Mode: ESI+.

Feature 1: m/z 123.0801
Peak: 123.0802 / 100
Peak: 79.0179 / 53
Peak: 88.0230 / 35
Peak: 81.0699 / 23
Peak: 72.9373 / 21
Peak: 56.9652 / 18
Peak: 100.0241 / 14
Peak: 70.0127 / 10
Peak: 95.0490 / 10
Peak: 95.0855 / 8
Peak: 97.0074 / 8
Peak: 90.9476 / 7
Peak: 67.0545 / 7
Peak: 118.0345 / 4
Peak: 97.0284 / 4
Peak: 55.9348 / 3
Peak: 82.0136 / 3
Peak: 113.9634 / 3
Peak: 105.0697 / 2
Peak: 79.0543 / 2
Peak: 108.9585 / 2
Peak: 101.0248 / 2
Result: Likely formula C8H10O ([M+H]+, ion C8H11O+). Elutes at 212 s.

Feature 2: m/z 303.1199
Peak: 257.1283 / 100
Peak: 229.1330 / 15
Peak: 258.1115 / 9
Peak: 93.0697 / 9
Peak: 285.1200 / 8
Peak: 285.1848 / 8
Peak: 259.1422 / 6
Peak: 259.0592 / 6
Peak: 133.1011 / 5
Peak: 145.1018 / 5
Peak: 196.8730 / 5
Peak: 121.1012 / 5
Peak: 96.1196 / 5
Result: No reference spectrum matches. No formula scored well. Small ions: 133.1011 C10H13+, 93.0697 C7H9+. Elutes at 212 s.

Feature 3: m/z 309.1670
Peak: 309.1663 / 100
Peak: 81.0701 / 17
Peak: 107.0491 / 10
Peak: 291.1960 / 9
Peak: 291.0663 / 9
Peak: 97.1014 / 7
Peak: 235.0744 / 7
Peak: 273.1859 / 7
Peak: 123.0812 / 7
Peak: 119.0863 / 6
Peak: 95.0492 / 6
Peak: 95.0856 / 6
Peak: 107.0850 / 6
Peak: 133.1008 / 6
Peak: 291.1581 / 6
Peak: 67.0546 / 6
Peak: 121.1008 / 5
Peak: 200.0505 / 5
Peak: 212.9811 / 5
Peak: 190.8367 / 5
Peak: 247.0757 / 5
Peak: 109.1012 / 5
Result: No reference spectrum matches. No formula scored well. Small ions: 133.1008 C10H13+, 121.1008 C9H13+, 109.1012 C8H13+, 107.0850 C8H11+, 107.0491 C7H7O+, 97.1014 C7H13+, 95.0856 C7H11+, 95.0492 C6H7O+, 81.0701 C6H9+, 67.0546 C5H7+. Elutes at 216 s.

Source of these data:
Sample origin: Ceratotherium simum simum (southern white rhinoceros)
MS platform: Q Exactive
Material: feces
Method: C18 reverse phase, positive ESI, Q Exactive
Sex: male
Extract: methanol-water (1:1)
Health: healthy
Study: SD Zoo - Rhino fecal samples 2019
Repository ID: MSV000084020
